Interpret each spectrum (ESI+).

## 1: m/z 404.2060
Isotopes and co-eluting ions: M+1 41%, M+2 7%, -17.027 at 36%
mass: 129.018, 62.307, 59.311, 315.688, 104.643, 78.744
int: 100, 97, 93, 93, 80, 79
Best ion formula, uncertain: C22H30NO6+. This scan alone may not settle the call. Some main peaks are unassigned, so the spectrum may be mixed. Elutes at 0.8 min. Energy setting: 50.

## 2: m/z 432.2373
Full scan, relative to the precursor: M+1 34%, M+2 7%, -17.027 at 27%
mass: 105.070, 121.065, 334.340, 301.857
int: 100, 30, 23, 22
Best ion formula, uncertain: C24H34NO6+. (p = 0.89). Elutes at 0.8 min. Energy setting: 50.
Peaks:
- 105.070 C8H9+
- 121.065 C8H9O+

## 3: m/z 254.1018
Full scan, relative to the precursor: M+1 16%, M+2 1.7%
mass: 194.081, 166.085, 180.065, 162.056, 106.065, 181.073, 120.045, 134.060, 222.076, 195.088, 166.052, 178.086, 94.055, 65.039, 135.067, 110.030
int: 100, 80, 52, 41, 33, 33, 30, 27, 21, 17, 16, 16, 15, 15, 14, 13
C12H16NO5+; most likely C12H15NO5 as [M+H]+. No structure assigned. (p = 0.76). Elutes at 0.8 min. Energy setting: 50.
Structure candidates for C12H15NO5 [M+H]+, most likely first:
- COC(=O)CCc1c(C=O)[nH]c(C(=O)OC)c1C 6%
- COC(=O)CCc1c[nH]c(C=O)c1CC(=O)OC 6%
- none of these 88%
Peaks:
- 65.039 C5H5+
- 106.065 C7H8N+
- 120.045 C7H6NO+
- 134.060 C8H8NO+
- 162.056 C9H8NO2+ (C3H8O3 lost)
- 166.085 C9H12NO2+ (C3H4O3 lost)
- 178.086 C10H12NO2+ (C2H4O3 lost)
- 180.065 C9H10NO3+ (C3H6O2 lost)
- 181.073 C9H11NO3+•
- 194.081 C10H12NO3+ (C2H4O2 lost)
- 195.088 C10H13NO3+•
- 222.076 C11H12NO4+ (CH4O lost)

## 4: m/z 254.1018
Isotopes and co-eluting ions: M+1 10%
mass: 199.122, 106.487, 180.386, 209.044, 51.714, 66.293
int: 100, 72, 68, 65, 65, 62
Ion formula C12H16NO5+; adduct and structure open. This scan alone may not settle the call. Some main peaks are unassigned, so the spectrum may be mixed. Elutes at 0.8 min. Energy setting: 50.

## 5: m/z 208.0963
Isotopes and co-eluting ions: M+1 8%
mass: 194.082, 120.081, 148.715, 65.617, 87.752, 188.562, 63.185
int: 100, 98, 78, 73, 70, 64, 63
Ion formula C11H14NO3+; adduct and structure open. This scan alone may not settle the call. Some main peaks are unassigned, so the spectrum may be mixed. Elutes at 0.8 min. Energy setting: 50.

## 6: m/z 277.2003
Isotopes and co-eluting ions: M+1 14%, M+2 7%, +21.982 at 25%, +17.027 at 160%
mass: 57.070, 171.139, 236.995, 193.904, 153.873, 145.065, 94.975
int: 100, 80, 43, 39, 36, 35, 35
Best ion formula, uncertain: C14H29O5+. Elutes at 0.8 min. Energy setting: 50.

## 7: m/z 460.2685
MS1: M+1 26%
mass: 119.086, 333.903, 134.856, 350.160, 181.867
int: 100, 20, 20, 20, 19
Best ion formula, uncertain: C26H38NO6+. (p = 0.75). Elutes at 0.8 min. Energy setting: 50.
Peaks:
- 119.086 C9H11+
- 350.160 C18H24NO6+

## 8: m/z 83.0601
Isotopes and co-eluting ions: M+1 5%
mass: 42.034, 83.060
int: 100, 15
Ion formula C4H7N2+; adduct and structure open. This scan alone may not settle the call. (p = 0.98). Elutes at 0.8 min. Energy setting: 50.
Peaks:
- 42.034 C2H4N+ (C2H3N lost)
- 83.060 C4H7N2+ precursor

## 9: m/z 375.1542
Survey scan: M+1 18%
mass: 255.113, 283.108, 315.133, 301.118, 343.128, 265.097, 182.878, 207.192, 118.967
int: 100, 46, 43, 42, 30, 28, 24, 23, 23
Best ion formula, uncertain: C19H23N2O6+. (p = 0.51). Elutes at 0.8 min. Energy setting: 50.
Structure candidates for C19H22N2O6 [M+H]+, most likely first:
- COC(=O)CC1(C(=O)OC)NC(c2ccccc2C)C2C(=O)N(C)C(=O)C21 11%
- none of these 89%
Peaks:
- 255.113 C15H15N2O2+
- 265.097 C16H13N2O2+
- 283.108 C16H15N2O3+ (C3H8O3 lost)
- 301.118 C16H17N2O4+ (C3H6O2 lost)
- 315.133 C17H19N2O4+ (C2H4O2 lost)
- 343.128 C18H19N2O5+ (CH4O lost)

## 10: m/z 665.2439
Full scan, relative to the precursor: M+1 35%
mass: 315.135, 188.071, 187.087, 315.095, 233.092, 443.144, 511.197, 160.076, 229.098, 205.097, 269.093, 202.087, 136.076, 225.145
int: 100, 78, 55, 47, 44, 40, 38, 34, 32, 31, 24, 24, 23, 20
By mass alone: 136.076 C8H10NO+. Formula candidates: C40H36F3N2O2S+ (100% of fragment height). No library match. Elutes at 0.8 min. Energy setting: 50.

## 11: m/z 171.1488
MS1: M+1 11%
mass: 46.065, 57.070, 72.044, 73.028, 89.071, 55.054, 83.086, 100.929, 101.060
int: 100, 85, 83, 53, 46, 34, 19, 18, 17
Tentatively 3-Cyclohexyl-1,1-dimethylurea, CN(C)C(=O)NC1CCCCC1 (C9H18N2O, [M+H]+). (p = 0.52). Elutes at 0.8 min. Energy setting: 50.
Structure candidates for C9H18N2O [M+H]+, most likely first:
- 3-Cyclohexyl-1,1-dimethylurea, CN(C)C(=O)NC1CCCCC1 52%
- N,N,4,4,6-pentamethyl-5,6-dihydro-1,3-oxazin-2-amine, CC1CC(C)(C)N=C(N(C)C)O1 5%
- none of these 43%
Peaks:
- 46.065 C2H8N+
- 55.054 C4H7+
- 57.070 C4H9+
- 72.044 C3H6NO+ (C6H13N lost)
- 83.086 C6H11+ (C3H8N2O lost)
- 89.071 C3H9N2O+ (C6H10 lost)

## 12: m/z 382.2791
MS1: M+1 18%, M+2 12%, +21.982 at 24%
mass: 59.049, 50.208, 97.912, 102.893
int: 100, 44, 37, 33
Best ion formula, uncertain: C18H40NO7+. Some main peaks are unassigned, so the spectrum may be mixed. Elutes at 0.8 min. Energy setting: 50.

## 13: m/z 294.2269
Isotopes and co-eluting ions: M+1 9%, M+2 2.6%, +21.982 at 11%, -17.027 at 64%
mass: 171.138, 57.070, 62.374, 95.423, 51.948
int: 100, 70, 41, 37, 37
C14H32NO5+; most likely C14H28O5 as [M+NH4]+. No structure assigned. Some main peaks are unassigned, so the spectrum may be mixed. Elutes at 0.8 min. Energy setting: 50.

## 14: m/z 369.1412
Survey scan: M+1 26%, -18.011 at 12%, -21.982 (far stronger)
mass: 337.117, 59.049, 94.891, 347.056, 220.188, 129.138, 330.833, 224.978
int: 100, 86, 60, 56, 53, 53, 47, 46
Ion formula C18H22N2NaO5+; adduct and structure open. This ion alone may not settle the call. Elutes at 0.8 min. Energy setting: 50.

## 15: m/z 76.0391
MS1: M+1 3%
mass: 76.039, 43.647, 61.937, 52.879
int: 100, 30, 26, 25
Best ion formula, uncertain: C2H6NO2+. This scan alone may not settle the call. Elutes at 0.8 min. Energy setting: 50.

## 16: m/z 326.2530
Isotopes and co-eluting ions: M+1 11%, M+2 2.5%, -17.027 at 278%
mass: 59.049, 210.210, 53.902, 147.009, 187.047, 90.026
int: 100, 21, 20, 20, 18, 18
Likely PPG (5), CC(O)COC(C)COC(C)COC(C)COC(C)CO (C15H32O6, [M+NH4]+). Class: Organooxygen compounds. This ion alone may not settle the call. (p = 0.73). Elutes at 0.8 min. Energy setting: 50.
Peaks:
- 59.049 C3H7O+

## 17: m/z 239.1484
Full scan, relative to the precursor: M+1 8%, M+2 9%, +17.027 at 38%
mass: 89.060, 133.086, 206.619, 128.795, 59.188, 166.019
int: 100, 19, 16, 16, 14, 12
Tentatively pentaethylene glycol, OCCOCCOCCOCCOCCO (C10H22O6, [M+H]+). (p = 0.52). Elutes at 0.8 min. Energy setting: 50.
Structure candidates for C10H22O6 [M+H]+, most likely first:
- pentaethylene glycol, OCCOCCOCCOCCOCCO 52%
- none of these 48%
Peaks:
- 89.060 C4H9O2+
- 133.086 C6H13O3+

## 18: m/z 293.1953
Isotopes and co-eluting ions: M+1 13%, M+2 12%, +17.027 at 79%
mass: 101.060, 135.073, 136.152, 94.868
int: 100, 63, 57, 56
Ion formula C14H29O6+; adduct and structure open. Some main peaks are unassigned, so the spectrum may be mixed. Elutes at 0.8 min. Energy setting: 50.

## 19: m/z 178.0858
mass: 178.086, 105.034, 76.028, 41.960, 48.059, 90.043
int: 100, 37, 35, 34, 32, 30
Best ion formula, uncertain: C10H12NO2+. Elutes at 0.8 min. Energy setting: 50.

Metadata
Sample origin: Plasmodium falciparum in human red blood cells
Acquired on: Thermo Orbitrap Exploris 240
Strain: PfD7-GFP
Material: red blood cells
Health: infected
Time: 12 h
Dose: 41 µM
Sample: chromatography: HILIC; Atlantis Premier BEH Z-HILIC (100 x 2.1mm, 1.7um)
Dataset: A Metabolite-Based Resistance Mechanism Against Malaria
